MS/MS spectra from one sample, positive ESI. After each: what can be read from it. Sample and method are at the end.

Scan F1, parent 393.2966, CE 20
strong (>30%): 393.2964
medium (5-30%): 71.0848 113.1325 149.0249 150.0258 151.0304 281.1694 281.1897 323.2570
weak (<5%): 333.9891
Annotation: Best ion formula, uncertain: C22H42NaO4+. A better scan would help confirm this. RT = 1195 s

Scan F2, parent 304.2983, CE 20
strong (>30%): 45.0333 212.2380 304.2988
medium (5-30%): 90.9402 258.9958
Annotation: Best ion formula, uncertain: C21H38N+. RT = 1195 s

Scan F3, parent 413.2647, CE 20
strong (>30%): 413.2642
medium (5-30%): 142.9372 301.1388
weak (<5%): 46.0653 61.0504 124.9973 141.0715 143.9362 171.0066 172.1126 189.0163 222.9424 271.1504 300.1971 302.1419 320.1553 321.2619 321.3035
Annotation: Tentatively Diisooctyl phthalate, CC(C)CCCCCOC(=O)c1ccccc1C(=O)OCCCCCC(C)C or a related isomer (C24H38O4, [M+Na]+). RT = 1195 s

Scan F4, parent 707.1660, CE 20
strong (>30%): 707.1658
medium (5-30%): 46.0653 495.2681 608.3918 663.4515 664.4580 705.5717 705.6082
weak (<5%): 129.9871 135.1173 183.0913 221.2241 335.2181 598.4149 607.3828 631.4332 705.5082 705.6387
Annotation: Small ions: 46.0653 C2H8N+. Formula: undetermined. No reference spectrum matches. RT = 1195 s

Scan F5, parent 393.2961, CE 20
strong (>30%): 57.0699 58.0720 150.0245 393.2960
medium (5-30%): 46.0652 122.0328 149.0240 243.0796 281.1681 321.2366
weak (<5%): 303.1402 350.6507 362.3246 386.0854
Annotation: Best ion formula, uncertain: C22H42NaO4+. A better scan would help confirm this. RT = 1195 s

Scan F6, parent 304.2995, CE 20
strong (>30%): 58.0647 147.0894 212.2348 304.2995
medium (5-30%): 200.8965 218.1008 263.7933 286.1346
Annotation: Composition C21H38N+; not identified further. A better scan would help confirm this. RT = 1196 s

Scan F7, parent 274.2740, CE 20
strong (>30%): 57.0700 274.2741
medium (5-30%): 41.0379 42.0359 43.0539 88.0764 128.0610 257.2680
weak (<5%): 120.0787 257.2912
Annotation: Composition C16H36NO2+; not identified further. A better scan would help confirm this. RT = 1196 s.
Annotated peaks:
274.2741: C16H36NO2+ (precursor)
57.0700: C4H9+
43.0539: C3H7+
41.0379: C3H5+

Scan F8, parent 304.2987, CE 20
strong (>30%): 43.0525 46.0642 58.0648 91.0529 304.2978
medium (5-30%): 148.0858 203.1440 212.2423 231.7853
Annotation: Composition C21H38N+; not identified further. Class: Benzene and substituted derivatives. A better scan would help confirm this. RT = 1196 s.
Annotated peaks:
304.2978: C21H38N+ (precursor)
91.0529: C7H7+
58.0648: C3H8N+
46.0642: C2H8N+

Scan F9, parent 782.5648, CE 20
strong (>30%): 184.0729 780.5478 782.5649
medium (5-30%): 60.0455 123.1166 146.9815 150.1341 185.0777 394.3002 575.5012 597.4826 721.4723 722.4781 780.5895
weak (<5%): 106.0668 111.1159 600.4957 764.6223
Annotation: Best ion formula, uncertain: C44H81NO8P+. Class: Glycerophospholipids. RT = 1197 s.
Annotated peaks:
782.5649: C44H81NO8P+ (precursor)
600.4957: C38H66NO4+
597.4826: C32H70O7P+
575.5012: C37H67O4+
184.0729: C5H15NO4P+
123.1166: C9H15+
111.1159: C8H15+

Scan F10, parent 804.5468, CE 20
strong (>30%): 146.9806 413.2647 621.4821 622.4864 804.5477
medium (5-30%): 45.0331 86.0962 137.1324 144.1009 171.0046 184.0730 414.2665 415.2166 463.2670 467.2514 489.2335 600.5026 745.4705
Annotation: Best ion formula, uncertain: C44H80NNaO8P+. RT = 1197 s.
Annotated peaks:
804.5477: C44H80NNaO8P+ (precursor)
467.2514: C23H41NaO6P+
146.9806: C2H5NaO4P+
144.1009: C7H14NO2+
137.1324: C10H17+
86.0962: C5H12N+
45.0331: C2H5O+

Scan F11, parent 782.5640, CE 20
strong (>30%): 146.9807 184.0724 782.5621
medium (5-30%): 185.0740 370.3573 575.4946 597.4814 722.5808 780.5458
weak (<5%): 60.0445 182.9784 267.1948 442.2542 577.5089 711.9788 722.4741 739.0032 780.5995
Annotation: Best ion formula, uncertain: C44H81NO8P+. Class: Glycerophospholipids. RT = 1197 s.
Annotated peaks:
782.5621: C44H81NO8P+ (precursor)
597.4814: C32H70O7P+
184.0724: C5H15NO4P+
60.0445: C2H6NO+

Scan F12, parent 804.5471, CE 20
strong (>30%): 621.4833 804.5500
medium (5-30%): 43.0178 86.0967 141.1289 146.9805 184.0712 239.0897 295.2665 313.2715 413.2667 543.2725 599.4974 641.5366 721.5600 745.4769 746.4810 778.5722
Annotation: Best ion formula, uncertain: C44H80NNaO8P+. Class: Glycerophospholipids. RT = 1197 s.
Annotated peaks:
804.5500: C44H80NNaO8P+ (precursor)
746.4810: C41H72NaO8P+•
745.4769: C41H71NaO8P+
599.4974: C37H68NaO4+
413.2667: C26H37O4+
313.2715: C19H37O3+
239.0897: C12H15O5+
146.9805: C2H5NaO4P+
86.0967: C5H12N+
43.0178: C2H3O+

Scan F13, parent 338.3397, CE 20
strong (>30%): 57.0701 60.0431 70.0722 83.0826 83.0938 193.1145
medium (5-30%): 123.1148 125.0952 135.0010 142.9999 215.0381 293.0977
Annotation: Best ion formula, uncertain: C22H44NO+. A better scan would help confirm this. Much of the strong signal is not assigned to this ion. RT = 1197 s

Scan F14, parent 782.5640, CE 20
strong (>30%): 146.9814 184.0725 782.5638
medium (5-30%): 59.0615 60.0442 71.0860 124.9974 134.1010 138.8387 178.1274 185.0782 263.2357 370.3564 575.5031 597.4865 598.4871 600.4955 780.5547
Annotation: Best ion formula, uncertain: C44H81NO8P+. Class: Glycerophospholipids. RT = 1198 s.
Annotated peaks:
782.5638: C44H81NO8P+ (precursor)
600.4955: C38H66NO4+
597.4865: C39H65O4+
575.5031: C37H67O4+
263.2357: C18H31O+
184.0725: C5H15NO4P+
71.0860: C5H11+
60.0442: C2H6NO+

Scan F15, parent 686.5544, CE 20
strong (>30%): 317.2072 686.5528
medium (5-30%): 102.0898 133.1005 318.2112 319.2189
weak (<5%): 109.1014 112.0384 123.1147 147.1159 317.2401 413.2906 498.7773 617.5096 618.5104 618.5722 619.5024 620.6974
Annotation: Tentatively the lipid CE 18:3;O (C45H74O3, [M+Na]+). The selected precursor is its M+1 isotope peak. The spectrum may be mixed. RT = 1198 s

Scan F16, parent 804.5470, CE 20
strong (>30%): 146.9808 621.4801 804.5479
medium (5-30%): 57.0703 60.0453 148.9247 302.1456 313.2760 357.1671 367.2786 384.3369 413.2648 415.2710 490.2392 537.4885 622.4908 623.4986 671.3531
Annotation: Best ion formula, uncertain: C44H80NNaO8P+. Class: Glycerophospholipids. RT = 1198 s.
Annotated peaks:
804.5479: C44H80NNaO8P+ (precursor)
622.4908: C35H70NNaO4P+
537.4885: C37H63NO+•
313.2760: C22H35N+•
146.9808: C2H5NaO4P+
57.0703: C4H9+

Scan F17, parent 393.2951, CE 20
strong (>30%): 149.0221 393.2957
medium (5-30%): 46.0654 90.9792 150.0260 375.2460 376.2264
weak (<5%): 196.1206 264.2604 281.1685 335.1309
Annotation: Best ion formula, uncertain: C22H42NaO4+. A better scan would help confirm this. RT = 1199 s

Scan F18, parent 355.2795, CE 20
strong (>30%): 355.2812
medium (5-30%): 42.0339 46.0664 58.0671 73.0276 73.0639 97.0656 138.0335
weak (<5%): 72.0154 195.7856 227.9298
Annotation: Small ions: 73.0276 C3H5O2+, 42.0339 C2H4N+. Formula: undetermined. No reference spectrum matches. RT = 1199 s

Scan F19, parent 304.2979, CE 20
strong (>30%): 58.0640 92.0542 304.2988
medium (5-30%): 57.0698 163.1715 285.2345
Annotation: Best ion formula, uncertain: C21H38N+. Class: Benzene and substituted derivatives. A better scan would help confirm this. RT = 1199 s.
Annotated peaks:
304.2988: C21H38N+ (precursor)
58.0640: C3H8N+
57.0698: C4H9+

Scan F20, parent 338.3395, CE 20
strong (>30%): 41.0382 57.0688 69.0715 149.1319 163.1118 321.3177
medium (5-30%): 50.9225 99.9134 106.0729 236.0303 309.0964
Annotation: Best ion formula, uncertain: C22H44NO+. RT = 1199 s

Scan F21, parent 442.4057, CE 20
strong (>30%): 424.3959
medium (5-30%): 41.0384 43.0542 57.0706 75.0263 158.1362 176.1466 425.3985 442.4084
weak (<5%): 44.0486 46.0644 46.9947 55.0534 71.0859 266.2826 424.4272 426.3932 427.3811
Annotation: Precursor loses H2O to 424.3959. Small ions: 43.0542 C3H7+, 41.0384 C3H5+. Candidate ion formulas, none certain: C27H56NOS+ 0.30. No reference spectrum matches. RT = 1199 s

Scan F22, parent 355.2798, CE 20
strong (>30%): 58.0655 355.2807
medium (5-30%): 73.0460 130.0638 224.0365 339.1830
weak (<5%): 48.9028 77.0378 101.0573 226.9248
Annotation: Small ions: 77.0378 C6H5+, 58.0655 C3H8N+. Formula: undetermined. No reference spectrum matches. RT = 1200 s

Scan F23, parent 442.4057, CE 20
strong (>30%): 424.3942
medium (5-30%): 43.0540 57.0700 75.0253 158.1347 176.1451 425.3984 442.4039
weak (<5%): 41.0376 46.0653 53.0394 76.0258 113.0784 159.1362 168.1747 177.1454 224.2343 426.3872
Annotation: Precursor loses H2O to 424.3942. Small ions: 57.0700 C4H9+, 43.0540 C3H7+. Candidate ion formulas, none certain: C27H56NOS+ 0.40. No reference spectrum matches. RT = 1200 s

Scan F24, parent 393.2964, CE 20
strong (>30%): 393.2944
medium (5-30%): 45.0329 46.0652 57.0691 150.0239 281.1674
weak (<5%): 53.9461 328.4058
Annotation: Tentatively Di(2-ethylhexyl) adipate, CCCCC(CC)COC(=O)CCCCC(=O)OCC(CC)CCCC or a related isomer (C22H42O4, [M+Na]+). RT = 1200 s.
Annotated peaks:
393.2944: C22H42NaO4+ (precursor)
57.0691: C4H9+
45.0329: C2H5O+
Possible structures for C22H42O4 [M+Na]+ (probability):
Di(2-ethylhexyl) adipate, CCCCC(CC)COC(=O)CCCCC(=O)OCC(CC)CCCC, p=0.47
something else, p=0.53

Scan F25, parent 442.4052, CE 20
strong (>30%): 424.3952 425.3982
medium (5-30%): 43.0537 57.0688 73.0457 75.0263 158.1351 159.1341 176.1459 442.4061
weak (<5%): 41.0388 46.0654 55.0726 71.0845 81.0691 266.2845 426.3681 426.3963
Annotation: Precursor loses H2O to 424.3952. Small ions: 43.0537 C3H7+. Formula: undetermined. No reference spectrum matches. RT = 1200 s

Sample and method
Organism or sample type: Homo sapiens
MS platform: Bruker TIMS tof MS
Sample metadata: extract: FASP residue (concentrate); material: urine; chromatography: Reversed phase; Bruker Intensity Solo 1.8 C18-2 (2.1 × 100 mm 1.8 μm 90 Å)
Data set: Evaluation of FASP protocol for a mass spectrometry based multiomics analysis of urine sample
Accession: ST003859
